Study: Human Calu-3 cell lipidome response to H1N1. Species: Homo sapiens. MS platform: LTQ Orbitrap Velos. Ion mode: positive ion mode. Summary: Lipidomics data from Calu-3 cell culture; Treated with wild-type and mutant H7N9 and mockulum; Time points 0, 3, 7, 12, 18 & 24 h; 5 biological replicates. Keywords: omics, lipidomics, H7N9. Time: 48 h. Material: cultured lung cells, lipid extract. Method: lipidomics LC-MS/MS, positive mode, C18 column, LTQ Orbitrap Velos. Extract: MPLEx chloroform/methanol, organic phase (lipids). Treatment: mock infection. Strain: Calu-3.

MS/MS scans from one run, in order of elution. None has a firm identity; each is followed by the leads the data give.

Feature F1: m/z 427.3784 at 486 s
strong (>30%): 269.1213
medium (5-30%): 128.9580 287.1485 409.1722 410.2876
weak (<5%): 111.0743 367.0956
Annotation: Composition C26H51O4+; not identified further. This scan alone may not settle the call. Much of the strong signal is not assigned to this ion.

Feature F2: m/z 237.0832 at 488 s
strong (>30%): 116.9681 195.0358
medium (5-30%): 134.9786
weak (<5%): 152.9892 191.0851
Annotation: Likely calcium adduct ion: CaC8H21O3S+.

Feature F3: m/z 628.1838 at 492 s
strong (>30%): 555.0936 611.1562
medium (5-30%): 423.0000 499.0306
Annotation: Precursor loses NH3 to 611.1562. Formula candidates: C22H34N3O18+, score 0.73; C34H30NO11+, score 0.17. If C22H34N3O18+: peaks explained: 611.1562 C22H31N2O18+, 555.0936 C18H23N2O18+, 499.0306 C14H15N2O18+, 423.0000 C8H11N2O18+.

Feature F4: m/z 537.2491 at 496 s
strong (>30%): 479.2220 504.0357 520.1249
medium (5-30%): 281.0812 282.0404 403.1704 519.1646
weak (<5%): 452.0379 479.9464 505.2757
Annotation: Reads as siloxane background ion. This scan alone may not settle the call.

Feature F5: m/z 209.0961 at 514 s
strong (>30%): 131.0492 [C9H7O+] 209.0959 [C15H13O+ (precursor)]
medium (5-30%): 105.0336 [C7H5O+]
weak (<5%): 98.9842 103.0543 [C8H7+] 121.1012 181.1005 [C14H13+] 191.0852 [C15H11+] 191.1426 191.1793
Annotation: Tentatively Chalcone, O=C(C=Cc1ccccc1)c1ccccc1 (C15H12O, [M+H]+). Likely class: Linear 1,3-diarylpropanoids.
Ranked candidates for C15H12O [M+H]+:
- Chalcone, O=C(C=Cc1ccccc1)c1ccccc1 50%
- something else 50%

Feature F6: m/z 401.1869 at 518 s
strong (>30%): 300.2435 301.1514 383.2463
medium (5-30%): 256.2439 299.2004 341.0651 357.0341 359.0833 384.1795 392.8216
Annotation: Ion formula probably C25H25N2O3+. This scan alone may not settle the call. Much of the strong signal is not assigned to this ion.

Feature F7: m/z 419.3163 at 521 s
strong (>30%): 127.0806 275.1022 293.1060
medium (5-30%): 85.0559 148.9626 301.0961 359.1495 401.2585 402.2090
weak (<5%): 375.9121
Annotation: Ion formula probably C26H43O4+. This scan alone may not settle the call. Much of the strong signal is not assigned to this ion.

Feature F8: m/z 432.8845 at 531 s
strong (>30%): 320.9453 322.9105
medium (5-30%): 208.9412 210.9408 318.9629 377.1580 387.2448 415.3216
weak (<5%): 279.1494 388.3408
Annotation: Reads as inorganic or metal-containing ion. This scan alone may not settle the call.

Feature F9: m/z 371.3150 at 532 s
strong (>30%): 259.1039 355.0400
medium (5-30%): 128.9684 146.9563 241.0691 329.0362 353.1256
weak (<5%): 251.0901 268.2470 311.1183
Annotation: Composition C22H43O4+; not identified further. This scan alone may not settle the call. Much of the strong signal is not assigned to this ion.

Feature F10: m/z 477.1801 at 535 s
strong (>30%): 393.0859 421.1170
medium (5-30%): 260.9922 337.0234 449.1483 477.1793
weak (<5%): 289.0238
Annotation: Precursor loses C2H4 to 449.1483, C4H8 to 421.1170. Formula candidates: C22H29N4O6S+, score 0.21.

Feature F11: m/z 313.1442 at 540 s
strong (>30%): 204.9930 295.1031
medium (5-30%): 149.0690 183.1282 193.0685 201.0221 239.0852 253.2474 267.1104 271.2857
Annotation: Ion formula probably C19H21O4+. This scan alone may not settle the call. Much of the strong signal is not assigned to this ion.

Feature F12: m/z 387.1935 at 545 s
strong (>30%): 331.1300 [C17H19N2O5+]
medium (5-30%): 175.0152 231.0778 275.0677 387.1921 [C21H27N2O5+ (precursor)]
weak (<5%): 101.0598 168.0536
Annotation: Ion formula probably C21H27N2O5+. This scan alone may not settle the call.

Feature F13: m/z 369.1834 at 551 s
strong (>30%): 313.1197 [C17H17N2O4+]
medium (5-30%): 175.0152 257.0569 [C13H9N2O4+] 327.0777
weak (<5%): 227.0464 369.1829 [C21H25N2O4+ (precursor)]
Annotation: Ion formula probably C21H25N2O4+.

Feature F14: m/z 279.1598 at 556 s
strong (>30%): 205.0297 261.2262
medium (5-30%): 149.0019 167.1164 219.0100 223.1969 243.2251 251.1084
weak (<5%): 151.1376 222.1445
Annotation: Ion formula probably C16H23O4+. This scan alone may not settle the call. Much of the strong signal is not assigned to this ion.

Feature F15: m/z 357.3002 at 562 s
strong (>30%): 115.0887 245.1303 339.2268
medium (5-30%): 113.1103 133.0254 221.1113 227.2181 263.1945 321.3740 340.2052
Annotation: Composition C21H41O4+; not identified further. This scan alone may not settle the call. Much of the strong signal is not assigned to this ion.

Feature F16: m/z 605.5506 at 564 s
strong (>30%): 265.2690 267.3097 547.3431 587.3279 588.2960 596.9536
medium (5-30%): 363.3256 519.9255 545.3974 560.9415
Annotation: Composition C39H73O4+; not identified further. This scan alone may not settle the call.

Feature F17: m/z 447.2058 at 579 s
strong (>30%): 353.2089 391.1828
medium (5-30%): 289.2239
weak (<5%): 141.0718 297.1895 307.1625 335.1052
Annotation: Formula candidates: C22H31N4O4S+, score 0.22.

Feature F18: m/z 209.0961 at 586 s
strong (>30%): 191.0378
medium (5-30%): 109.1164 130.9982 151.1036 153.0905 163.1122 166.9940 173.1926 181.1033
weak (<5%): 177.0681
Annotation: Composition C15H13O+; not identified further. This scan alone may not settle the call. Much of the strong signal is not assigned to this ion.

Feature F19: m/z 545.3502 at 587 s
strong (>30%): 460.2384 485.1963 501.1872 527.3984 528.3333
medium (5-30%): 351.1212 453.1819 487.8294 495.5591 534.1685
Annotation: Ion formula probably C31H50N2O4P+. Another ion of the same compound would help confirm this. Much of the strong signal is not assigned to this ion.

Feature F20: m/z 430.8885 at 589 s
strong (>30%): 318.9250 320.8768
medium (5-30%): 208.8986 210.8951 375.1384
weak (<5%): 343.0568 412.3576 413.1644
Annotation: Reads as inorganic or metal-containing ion. This scan alone may not settle the call.

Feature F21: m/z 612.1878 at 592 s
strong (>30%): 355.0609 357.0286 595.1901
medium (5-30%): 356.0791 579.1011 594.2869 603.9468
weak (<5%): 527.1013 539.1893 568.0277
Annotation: Reads as siloxane background ion. This scan alone may not settle the call.

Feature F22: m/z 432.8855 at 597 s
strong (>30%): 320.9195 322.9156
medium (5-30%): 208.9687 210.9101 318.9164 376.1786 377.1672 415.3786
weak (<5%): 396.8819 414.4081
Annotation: Reads as inorganic or metal-containing ion.

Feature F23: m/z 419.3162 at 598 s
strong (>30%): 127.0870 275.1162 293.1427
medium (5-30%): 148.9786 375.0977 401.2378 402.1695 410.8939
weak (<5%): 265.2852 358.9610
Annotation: Ion formula probably C26H43O4+. This scan alone may not settle the call. Much of the strong signal is not assigned to this ion.

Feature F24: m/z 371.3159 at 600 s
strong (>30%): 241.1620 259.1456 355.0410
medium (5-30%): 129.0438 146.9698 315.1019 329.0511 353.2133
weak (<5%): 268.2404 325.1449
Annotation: Composition C22H43O4+; not identified further. This scan alone may not settle the call. Much of the strong signal is not assigned to this ion.

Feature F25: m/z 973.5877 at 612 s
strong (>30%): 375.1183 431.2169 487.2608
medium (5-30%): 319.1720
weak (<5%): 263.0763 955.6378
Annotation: Ion formula probably C58H87O8P2+. This scan alone may not settle the call.
Ranked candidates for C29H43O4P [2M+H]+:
- CC(C)(C)c1cc2c(c(C(C)(C)C)c1)OP(=O)(O)Oc1c(cc(C(C)(C)C)cc1C(C)(C)C)C2 30%
- something else 70%

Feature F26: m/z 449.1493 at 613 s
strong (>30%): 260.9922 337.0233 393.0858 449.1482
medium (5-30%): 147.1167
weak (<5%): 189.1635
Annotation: Precursor loses C4H8 to 393.0858. Small ions: 147.1167 C11H15+. Formula candidates: C20H25N4O6S+, score 0.41.

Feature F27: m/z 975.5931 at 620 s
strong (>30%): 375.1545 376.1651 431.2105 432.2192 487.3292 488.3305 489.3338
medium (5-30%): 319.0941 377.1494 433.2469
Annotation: Ion formula probably C58H87O8P2+. The selected precursor is its M+2 isotope peak.

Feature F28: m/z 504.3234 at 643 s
strong (>30%): 375.1714 [C21H28O4P+] 431.2346 [C25H36O4P+]
medium (5-30%): 319.1085 [C17H20O4P+] 487.2973 [C29H44O4P+]
Annotation: Ion formula probably C29H47NO4P+.
Ranked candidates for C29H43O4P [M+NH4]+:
- CC(C)(C)c1cc2c(c(C(C)(C)C)c1)OP(=O)(O)Oc1c(cc(C(C)(C)C)cc1C(C)(C)C)C2 29%
- something else 71%

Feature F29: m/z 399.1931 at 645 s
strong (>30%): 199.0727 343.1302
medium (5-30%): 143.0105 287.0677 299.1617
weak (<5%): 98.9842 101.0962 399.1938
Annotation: Precursor loses C4H8 to 343.1302. Formula candidates: C20H32O6P+, score 0.54; C25H28NaO3+, score 0.08. If right, neutral C20H31O6P, [M+H]+. If C20H32O6P+: fragment formulas: 343.1302 C16H24O6P+, 299.1617 C12H28O6P+, 287.0677 C12H16O6P+, 199.0727 C6H16O5P+, 143.0105 C2H8O5P+, 101.0962 C6H13O+.

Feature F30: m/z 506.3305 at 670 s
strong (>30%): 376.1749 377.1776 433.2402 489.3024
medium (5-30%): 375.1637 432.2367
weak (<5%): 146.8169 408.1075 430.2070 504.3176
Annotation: Precursor loses NH3 to 489.3024. Formula candidates: C29H48NO4S+, score 0.55. If C29H48NO4S+: fragments: 489.3024 C29H45O4S+, 433.2402 C25H37O4S+, 377.1776 C21H29O4S+.
